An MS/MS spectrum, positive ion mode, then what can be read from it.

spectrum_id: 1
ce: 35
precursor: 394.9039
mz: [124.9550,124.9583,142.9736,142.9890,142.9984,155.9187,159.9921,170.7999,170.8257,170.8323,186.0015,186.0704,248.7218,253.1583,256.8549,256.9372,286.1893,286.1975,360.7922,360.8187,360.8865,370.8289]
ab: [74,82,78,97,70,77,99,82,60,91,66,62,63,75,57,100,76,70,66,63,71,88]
Reads as inorganic or metal-containing ion. Confidence 0.65. It comes off at 0.8 min.

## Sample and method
Listed for the study as a whole: Petroselinum crispum, blank sample
MS platform: LTQ-FT (Thermo Fisher Scientific)
Sample: cultivar: Paramount; treatment: cultivation shelf grown; tissue: root; organism: Petroselinum crispum
Data set: LC-MS analysis of parsley
Accession: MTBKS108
